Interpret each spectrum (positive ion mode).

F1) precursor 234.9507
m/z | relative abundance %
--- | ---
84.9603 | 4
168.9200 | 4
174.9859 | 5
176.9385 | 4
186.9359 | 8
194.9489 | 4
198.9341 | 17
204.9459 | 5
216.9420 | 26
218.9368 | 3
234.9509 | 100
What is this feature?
Likely inorganic or metal-containing ion. (p = 0.80). RT = 0.0 min

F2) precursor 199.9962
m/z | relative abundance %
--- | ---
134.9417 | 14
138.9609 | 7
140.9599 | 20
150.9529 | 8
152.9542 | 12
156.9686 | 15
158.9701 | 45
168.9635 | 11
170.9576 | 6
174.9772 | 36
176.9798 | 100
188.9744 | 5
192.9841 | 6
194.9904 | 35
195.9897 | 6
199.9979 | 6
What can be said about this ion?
Likely inorganic or metal-containing ion. (p = 0.80). RT = 0.0 min

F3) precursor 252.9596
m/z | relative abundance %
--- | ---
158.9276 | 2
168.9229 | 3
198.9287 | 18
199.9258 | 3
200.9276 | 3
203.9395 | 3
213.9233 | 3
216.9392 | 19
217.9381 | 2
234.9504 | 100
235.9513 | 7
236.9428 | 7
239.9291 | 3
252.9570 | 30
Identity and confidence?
Likely inorganic or metal-containing ion. (p = 0.80). RT = 0.1 min

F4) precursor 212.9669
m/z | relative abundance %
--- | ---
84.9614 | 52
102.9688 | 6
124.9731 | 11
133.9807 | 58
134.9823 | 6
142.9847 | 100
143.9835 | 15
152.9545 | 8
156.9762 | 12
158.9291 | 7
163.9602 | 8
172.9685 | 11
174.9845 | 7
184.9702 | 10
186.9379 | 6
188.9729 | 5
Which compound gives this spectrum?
Likely inorganic or metal-containing ion. (p = 0.80). RT = 0.1 min

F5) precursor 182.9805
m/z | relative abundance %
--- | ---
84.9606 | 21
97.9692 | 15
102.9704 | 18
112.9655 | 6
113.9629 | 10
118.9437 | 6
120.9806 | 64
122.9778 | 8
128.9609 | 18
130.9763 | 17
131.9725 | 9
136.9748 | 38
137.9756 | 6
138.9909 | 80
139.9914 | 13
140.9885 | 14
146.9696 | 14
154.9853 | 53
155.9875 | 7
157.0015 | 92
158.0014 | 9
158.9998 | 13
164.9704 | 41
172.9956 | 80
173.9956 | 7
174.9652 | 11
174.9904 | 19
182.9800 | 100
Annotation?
Likely inorganic or metal-containing ion. (p = 0.80). RT = 0.2 min

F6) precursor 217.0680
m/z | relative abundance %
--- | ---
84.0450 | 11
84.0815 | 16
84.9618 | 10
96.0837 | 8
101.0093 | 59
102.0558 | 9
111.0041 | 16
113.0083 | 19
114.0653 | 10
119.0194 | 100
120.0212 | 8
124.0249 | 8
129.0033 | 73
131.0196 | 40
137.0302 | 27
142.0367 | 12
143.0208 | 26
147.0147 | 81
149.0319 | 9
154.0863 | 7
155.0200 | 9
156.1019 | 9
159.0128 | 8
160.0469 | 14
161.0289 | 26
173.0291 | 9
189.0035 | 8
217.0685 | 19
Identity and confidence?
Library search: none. Formula: undetermined. Mass differences fit C2H5NO2 to 142.0367. RT = 0.3 min

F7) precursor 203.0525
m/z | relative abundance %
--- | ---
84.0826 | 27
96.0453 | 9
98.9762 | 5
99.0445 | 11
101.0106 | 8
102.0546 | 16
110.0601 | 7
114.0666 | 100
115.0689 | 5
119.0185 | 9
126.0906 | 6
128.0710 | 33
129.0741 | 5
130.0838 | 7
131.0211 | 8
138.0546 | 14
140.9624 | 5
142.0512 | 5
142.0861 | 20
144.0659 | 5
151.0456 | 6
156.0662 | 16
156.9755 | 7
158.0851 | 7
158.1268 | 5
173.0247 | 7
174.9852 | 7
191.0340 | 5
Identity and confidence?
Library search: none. Formula: undetermined. Low-mass fragments fit 138.0546 C7H8NO2+, 110.0601 C6H8NO+. RT = 0.3 min

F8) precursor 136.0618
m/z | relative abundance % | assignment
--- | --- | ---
65.0158 | 3 | 
67.0311 | 2 | 
82.0406 | 4 | 
91.0567 | 1 | 
92.0256 | 17 | 
93.0282 | 1 | 
93.0459 | 5 | 
94.0407 | 14 | C4H4N3+
109.0521 | 6 | 
110.0359 | 18 | 
119.0354 | 100 | C5H3N4+
120.0373 | 5 | 
121.0395 | 2 | 
136.0616 | 44 | C5H6N5+ (precursor)
Annotation?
Ion formula probably C5H6N5+. This spectrum alone may not be enough to confirm it. (p = 0.84). RT = 0.3 min

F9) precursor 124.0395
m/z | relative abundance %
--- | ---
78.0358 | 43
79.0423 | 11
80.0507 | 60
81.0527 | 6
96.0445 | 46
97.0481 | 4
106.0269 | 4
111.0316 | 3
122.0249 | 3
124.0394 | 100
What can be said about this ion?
The ion is C6H6NO2+. This scan alone may not settle the call. RT = 0.4 min

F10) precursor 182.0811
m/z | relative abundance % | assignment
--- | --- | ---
91.0547 | 100 | C7H7+ benzyl/tropylium
92.0595 | 7 | 
95.0497 | 34 | C6H7O+ from *c1ccc(O)cc1
96.0466 | 15 | 
97.9697 | 17 | 
98.9766 | 13 | 
105.0436 | 8 | 
107.0504 | 20 | 
108.0499 | 11 | 
110.0650 | 6 | 
110.9762 | 7 | 
113.9630 | 18 | 
118.9428 | 9 | 
119.0489 | 57 | C8H7O+
123.0453 | 59 | 
124.0406 | 9 | 
131.9720 | 7 | 
136.0218 | 7 | 
136.0755 | 69 | C8H10NO+ tyrosine immonium
136.9537 | 6 | 
137.0474 | 10 | 
138.0569 | 6 | 
147.0440 | 9 | C9H7O2+
152.9534 | 8 | 
157.0021 | 7 | 
165.0548 | 6 | C9H9O3+
174.9845 | 10 | 
182.0843 | 8 | 
What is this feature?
[M+H]+ of C9H11NO3, probably Tyrosine, NC(Cc1ccc(O)cc1)C(=O)O. Likely class: Carboxylic acids and derivatives. This scan alone may not settle the call. (p = 0.85). RT = 0.4 min.
Candidates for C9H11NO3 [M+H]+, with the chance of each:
  Tyrosine, NC(Cc1ccc(O)cc1)C(=O)O, p=85%
  something else, p=15%

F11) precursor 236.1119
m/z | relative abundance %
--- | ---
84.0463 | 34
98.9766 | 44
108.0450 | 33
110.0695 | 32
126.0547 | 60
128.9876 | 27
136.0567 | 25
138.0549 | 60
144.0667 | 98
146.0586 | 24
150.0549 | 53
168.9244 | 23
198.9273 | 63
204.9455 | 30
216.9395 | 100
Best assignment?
The ion is C9H18NO6+. This scan alone may not settle the call. RT = 0.6 min

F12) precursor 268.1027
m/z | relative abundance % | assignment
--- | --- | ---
98.9777 | 5 | 
106.0655 | 4 | C7H8N+
110.0362 | 4 | 
110.0710 | 6 | C5H8N3+
122.0748 | 4 | 
136.0617 | 100 | C5H6N5+
137.0449 | 23 | C5H5N4O+
137.0651 | 8 | 
150.0529 | 7 | 
154.9380 | 4 | 
178.1353 | 4 | 
179.0449 | 7 | C8H7N2O3+
197.0580 | 18 | 
216.9898 | 4 | 
234.9546 | 7 | 
248.9669 | 5 | 
Best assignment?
Ion formula probably C10H14N5O4+. This scan alone may not settle the call. (p = 0.61). RT = 0.6 min

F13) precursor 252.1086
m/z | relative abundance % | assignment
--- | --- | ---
84.0823 | 2 | 
119.0355 | 4 | C5H3N4+
136.0618 | 100 | C5H6N5+
137.0471 | 3 | 
137.0636 | 4 | 
162.0787 | 2 | 
165.0024 | 2 | 
183.0102 | 3 | 
198.9286 | 7 | 
201.0182 | 3 | 
203.9371 | 2 | 
204.9475 | 2 | 
216.9373 | 9 | 
217.9399 | 2 | 
219.0266 | 6 | 
232.0837 | 2 | 
234.9514 | 60 | 
235.9519 | 5 | 
236.9562 | 2 | 
What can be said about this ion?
Tentatively Deoxyadenosine, Nc1ncnc2c1ncn2C1CC(O)C(CO)O1 (C10H13N5O3, [M+H]+). (p = 0.61). RT = 0.8 min.
Candidates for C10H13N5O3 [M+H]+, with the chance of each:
  Deoxyadenosine, Nc1ncnc2c1ncn2C1CC(O)C(CO)O1, p=61%
  cordycepin, Nc1ncnc2c1ncn2C1OC(CO)CC1O, p=5%
  5'-deoxyadenosine, CC1OC(n2cnc3c(N)ncnc32)C(O)C1O, p=4%
  something else, p=30%

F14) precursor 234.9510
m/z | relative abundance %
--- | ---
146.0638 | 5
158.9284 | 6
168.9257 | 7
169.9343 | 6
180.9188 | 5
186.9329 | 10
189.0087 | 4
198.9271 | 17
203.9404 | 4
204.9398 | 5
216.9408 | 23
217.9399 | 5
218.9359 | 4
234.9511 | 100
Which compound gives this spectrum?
Likely inorganic or metal-containing ion. (p = 0.80). RT = 0.9 min

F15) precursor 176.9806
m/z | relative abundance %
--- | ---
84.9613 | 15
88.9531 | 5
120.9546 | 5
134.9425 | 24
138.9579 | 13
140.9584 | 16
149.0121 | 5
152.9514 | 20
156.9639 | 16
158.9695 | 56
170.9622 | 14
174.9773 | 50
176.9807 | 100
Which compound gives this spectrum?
Likely inorganic or metal-containing ion. (p = 0.80). RT = 1.3 min

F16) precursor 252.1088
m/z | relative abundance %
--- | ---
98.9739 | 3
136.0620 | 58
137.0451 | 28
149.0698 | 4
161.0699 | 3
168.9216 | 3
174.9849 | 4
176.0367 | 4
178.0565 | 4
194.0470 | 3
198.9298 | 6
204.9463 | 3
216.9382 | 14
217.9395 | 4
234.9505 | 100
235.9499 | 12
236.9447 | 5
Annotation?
Ion formula probably C10H14N5O3+. Some main peaks are unassigned, so the spectrum may be mixed. RT = 1.3 min

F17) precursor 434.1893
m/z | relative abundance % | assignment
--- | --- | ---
127.0872 | 12 | C6H11N2O+
150.0041 | 5 | 
151.0873 | 6 | C8H11N2O+
159.0578 | 7 | C6H11N2OS+
169.0971 | 35 | C8H13N2O2+
183.1121 | 5 | C9H15N2O2+
201.0673 | 34 | C6H11N5OS+•
218.0930 | 7 | C11H12N3O2+
235.0595 | 4 | C10H9N3O4+•
239.1850 | 5 | 
257.1956 | 10 | 
278.1032 | 5 | C15H20NS2+
281.1415 | 5 | 
289.1674 | 9 | 
306.1307 | 9 | C12H24N3O2S2+
323.1545 | 15 | C15H23N4O2S+
324.1604 | 4 | 
347.1579 | 7 | C14H27N4O2S2+
368.8801 | 4 | 
374.1636 | 8 | 
375.1527 | 8 | C15H27N4O3S2+
392.1773 | 18 | C15H30N5O3S2+
414.8521 | 11 | 
416.1836 | 9 | 
434.1901 | 100 | C17H32N5O4S2+ (precursor)
What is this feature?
Likely formula C17H31N5O4S2 ([M+H]+, ion C17H32N5O4S2+). This scan alone may not settle the call. (p = 0.78). RT = 1.3 min

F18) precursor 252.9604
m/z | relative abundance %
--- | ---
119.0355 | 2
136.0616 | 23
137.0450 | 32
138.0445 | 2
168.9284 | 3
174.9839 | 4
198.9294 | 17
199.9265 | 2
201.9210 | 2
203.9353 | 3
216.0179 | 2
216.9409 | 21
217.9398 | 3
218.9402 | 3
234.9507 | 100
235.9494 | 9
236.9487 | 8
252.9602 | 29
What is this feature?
Likely inorganic or metal-containing ion. (p = 0.80). RT = 1.4 min

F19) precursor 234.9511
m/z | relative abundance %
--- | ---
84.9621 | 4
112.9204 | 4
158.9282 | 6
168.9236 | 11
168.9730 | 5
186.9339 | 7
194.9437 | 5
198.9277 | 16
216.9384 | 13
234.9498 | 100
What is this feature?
Likely inorganic or metal-containing ion. (p = 0.80). RT = 1.5 min

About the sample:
Sample origin: Mus musculus
Instrument: maXis
Preparation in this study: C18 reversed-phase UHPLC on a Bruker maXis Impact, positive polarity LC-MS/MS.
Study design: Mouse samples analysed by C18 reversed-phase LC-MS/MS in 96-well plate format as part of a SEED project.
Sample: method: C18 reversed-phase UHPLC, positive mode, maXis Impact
Project: SEED - select analysis files
